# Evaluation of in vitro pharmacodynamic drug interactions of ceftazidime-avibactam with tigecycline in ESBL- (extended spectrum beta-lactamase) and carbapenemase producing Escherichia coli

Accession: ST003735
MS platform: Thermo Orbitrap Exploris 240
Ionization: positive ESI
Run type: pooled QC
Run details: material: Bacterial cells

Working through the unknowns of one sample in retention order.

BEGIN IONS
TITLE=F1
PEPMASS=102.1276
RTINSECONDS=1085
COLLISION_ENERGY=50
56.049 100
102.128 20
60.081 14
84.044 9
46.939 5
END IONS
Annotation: Likely formula C6H15N ([M+H]+, ion C6H16N+). The spectrum may be mixed.

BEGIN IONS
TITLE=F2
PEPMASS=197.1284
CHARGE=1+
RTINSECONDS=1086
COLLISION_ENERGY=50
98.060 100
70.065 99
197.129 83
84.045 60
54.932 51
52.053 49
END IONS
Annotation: Likely formula C10H16N2O2 ([M+H]+, ion C10H17N2O2+). Confidence 0.74.
Peak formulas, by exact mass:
197.129 = C10H17N2O2+ precursor
98.060 = C5H8NO+
84.045 = C4H6NO+
70.065 = C4H8N+

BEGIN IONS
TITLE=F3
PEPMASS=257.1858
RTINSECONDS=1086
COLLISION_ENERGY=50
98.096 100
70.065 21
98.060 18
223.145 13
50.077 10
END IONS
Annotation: Ion formula probably C13H25N2O3+. Confidence 0.57. The spectrum may be mixed.
Peak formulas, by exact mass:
98.096 = C6H12N+
98.060 = C5H8NO+
70.065 = C4H8N+

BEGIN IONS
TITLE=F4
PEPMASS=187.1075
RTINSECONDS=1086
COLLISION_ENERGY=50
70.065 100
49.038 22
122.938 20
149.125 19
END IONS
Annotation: Likely formula C8H14N2O3 ([M+H]+, ion C8H15N2O3+). Likely class: Carboxylic acids and derivatives. Confidence 0.85.
Peak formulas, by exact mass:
70.065 = C4H8N+
Structure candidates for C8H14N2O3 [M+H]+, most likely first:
Alanyl-proline, CC(N)C(=O)N1CCCC1C(=O)O 0.35
Methyl prolylglycinate, COC(=O)CNC(=O)C1CCCN1 0.04
not listed 0.61

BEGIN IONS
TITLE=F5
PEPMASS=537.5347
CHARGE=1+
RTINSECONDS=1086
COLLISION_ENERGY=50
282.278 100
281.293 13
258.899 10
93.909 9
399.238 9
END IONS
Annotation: Likely formula C34H68N2O2 ([M+H]+, ion C34H69N2O2+). Likely class: Fatty Acyls. Confidence 0.82.
Peak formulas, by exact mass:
282.278 = C18H36NO+
Structure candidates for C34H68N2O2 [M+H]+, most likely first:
N-[2-(hexadecanoylamino)ethyl]hexadecanamide, CCCCCCCCCCCCCCCC(=O)NCCNC(=O)CCCCCCCCCCCCCCC 0.47
2-hexyl-N-[2-(2-hexyldecanoylamino)ethyl]decanamide, CCCCCCCCC(CCCCCC)C(=O)NCCNC(=O)C(CCCCCC)CCCCCCCC 0.07
not listed 0.46

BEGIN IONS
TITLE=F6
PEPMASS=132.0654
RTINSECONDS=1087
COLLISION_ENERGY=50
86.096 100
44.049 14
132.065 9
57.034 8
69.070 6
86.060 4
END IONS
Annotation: Composition C5H10NO3+; not identified further. Much of the strong signal is not assigned to this ion. The spectrum may be mixed.

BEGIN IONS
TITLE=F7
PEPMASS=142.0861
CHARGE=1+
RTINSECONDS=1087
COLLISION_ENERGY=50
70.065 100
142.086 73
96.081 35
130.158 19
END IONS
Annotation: Likely formula C7H11NO2 ([M+H]+, ion C7H12NO2+). Confidence 0.81.
Peak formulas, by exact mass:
142.086 = C7H12NO2+ precursor
96.081 = C6H10N+
70.065 = C4H8N+

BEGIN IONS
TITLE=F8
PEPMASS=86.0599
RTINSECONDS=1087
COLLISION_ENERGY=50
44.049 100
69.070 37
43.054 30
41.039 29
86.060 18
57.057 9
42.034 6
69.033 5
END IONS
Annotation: Likely formula C4H7NO ([M+H]+, ion C4H8NO+). Confidence 0.90. The spectrum may be mixed.
Peak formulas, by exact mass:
86.060 = C4H8NO+ precursor
69.033 = C4H5O+
44.049 = C2H6N+
43.054 = C3H7+
42.034 = C2H4N+
41.039 = C3H5+
Structure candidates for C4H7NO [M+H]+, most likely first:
pyrrolidin-3-one, O=C1CCNC1 0.10
2-methylazetidin-3-one, CC1NCC1=O 0.03
not listed 0.87

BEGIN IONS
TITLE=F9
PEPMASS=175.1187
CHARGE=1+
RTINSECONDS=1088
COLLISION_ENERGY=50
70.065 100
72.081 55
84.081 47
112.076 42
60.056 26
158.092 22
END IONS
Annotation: Likely Arginine, NC(N)=NCCCC(N)C(=O)O (C6H14N4O2, [M+H]+). Likely class: Carboxylic acids and derivatives. Confidence 0.79. The spectrum may be mixed.
Peak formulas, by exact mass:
158.092 = C6H12N3O2+
84.081 = C5H10N+
72.081 = C4H10N+
70.065 = C4H8N+
Structure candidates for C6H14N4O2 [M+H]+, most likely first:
Arginine, NC(N)=NCCCC(N)C(=O)O 0.79
not listed 0.21

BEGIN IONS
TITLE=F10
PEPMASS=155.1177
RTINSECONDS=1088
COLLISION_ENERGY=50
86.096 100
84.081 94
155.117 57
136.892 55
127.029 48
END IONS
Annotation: Likely formula C8H14N2O ([M+H]+, ion C8H15N2O+). Confidence 0.83.
Peak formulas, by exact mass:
155.117 = C8H15N2O+ precursor
86.096 = C5H12N+
84.081 = C5H10N+

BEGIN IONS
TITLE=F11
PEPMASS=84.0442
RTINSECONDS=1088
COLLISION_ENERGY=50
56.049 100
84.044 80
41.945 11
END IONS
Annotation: Likely formula C4H5NO ([M+H]+, ion C4H6NO+). This scan alone may not settle the call. Confidence 0.79. The spectrum may be mixed.
Peak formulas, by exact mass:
84.044 = C4H6NO+ precursor
56.049 = C3H6N+

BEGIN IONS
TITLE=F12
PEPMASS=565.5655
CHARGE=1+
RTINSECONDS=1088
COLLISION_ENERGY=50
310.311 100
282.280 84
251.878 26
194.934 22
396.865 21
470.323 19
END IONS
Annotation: Likely formula C36H72N2O2 ([M+H]+, ion C36H73N2O2+). This scan alone may not settle the call. Confidence 0.92.
Peak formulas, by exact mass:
310.311 = C20H40NO+
282.280 = C18H36NO+
Structure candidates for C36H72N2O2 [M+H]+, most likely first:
N-[2-(hexadecanoylamino)ethyl]octadecanamide, CCCCCCCCCCCCCCCCCC(=O)NCCNC(=O)CCCCCCCCCCCCCCC 0.30
CCCCCCCCCCCCCCCC(=O)NCCN(CC)C(=O)CCCCCCCCCCCCCCC (in silico) 0.04
not listed 0.66

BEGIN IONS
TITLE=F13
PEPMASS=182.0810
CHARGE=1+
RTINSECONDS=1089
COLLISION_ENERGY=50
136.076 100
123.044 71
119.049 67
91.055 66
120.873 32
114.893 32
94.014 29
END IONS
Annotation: Likely Tyrosine, NC(Cc1ccc(O)cc1)C(=O)O (C9H11NO3, [M+H]+). Likely class: Carboxylic acids and derivatives. Confidence 0.89.
Peak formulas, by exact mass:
136.076 = C8H10NO+ tyrosine immonium
123.044 = C7H7O2+
119.049 = C8H7O+
91.055 = C7H7+ benzyl/tropylium
Structure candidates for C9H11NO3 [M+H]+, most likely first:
Tyrosine, NC(Cc1ccc(O)cc1)C(=O)O 0.89
not listed 0.11

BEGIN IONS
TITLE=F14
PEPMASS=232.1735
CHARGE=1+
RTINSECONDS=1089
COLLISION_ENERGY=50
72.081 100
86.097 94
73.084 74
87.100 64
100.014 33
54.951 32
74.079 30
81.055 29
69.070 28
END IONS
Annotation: Composition C11H23N2O3+; not identified further. The selected precursor is its M+1 isotope peak.

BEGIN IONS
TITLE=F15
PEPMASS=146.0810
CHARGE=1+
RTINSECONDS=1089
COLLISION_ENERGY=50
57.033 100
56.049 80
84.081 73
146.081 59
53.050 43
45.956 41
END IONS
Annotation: Likely formula C6H11NO3 ([M+H]+, ion C6H12NO3+). Confidence 0.72.
Peak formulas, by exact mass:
146.081 = C6H12NO3+ precursor
84.081 = C5H10N+
57.033 = C3H5O+
56.049 = C3H6N+

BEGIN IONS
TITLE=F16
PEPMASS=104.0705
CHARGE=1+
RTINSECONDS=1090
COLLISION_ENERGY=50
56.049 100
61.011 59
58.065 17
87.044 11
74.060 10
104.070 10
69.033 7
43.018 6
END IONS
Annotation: Likely formula C4H9NO2 ([M+H]+, ion C4H10NO2+). Confidence 0.86.
Peak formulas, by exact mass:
104.070 = C4H10NO2+ precursor
87.044 = C4H7O2+
74.060 = C3H8NO+
69.033 = C4H5O+
58.065 = C3H8N+
56.049 = C3H6N+
43.018 = C2H3O+
Structure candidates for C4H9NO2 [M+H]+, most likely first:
(3-aminooxetan-3-yl)methanol, NC1(CO)COC1 0.11
not listed 0.89

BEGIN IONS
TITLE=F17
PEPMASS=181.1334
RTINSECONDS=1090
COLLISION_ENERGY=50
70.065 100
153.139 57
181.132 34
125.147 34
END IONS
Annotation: Likely formula C10H16N2O ([M+H]+, ion C10H17N2O+). Confidence 0.79.
Peak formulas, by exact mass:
181.132 = C10H17N2O+ precursor
153.139 = C9H17N2+
70.065 = C4H8N+
Structure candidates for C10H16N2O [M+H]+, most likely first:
Smipine, O=CN1CCCCC1C1=NCCC1 0.08
2-(3,4-dihydro-2H-pyrrol-4-yl)piperidine-1-carbaldehyde, O=CN1CCCCC1C1C=NCC1 0.08
not listed 0.84

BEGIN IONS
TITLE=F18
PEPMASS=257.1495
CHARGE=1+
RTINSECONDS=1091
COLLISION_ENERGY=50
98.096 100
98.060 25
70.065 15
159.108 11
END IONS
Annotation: Likely formula C12H20N2O4 ([M+H]+, ion C12H21N2O4+). Likely class: Carboxylic acids and derivatives. Confidence 0.74. The spectrum may be mixed.
Peak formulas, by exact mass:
98.096 = C6H12N+
98.060 = C5H8NO+
70.065 = C4H8N+
Structure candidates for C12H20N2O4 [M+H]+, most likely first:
CCC(C)C(NC(=O)CN1CCCC1=O)C(=O)O 0.10
CC(C)CC(NC(=O)C1CCCN1C=O)C(=O)O (in silico) 0.06
CCC(C)C(NC(=O)C1CCCN1C=O)C(=O)O (in silico) 0.05
CC(C)CC(NC(=O)CN1CCCC1=O)C(=O)O 0.03
not listed 0.76

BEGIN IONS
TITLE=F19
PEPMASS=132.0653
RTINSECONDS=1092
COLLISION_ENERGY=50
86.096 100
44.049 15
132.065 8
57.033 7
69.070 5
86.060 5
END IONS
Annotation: Composition C5H10NO3+; not identified further. Much of the strong signal is not assigned to this ion. The spectrum may be mixed.
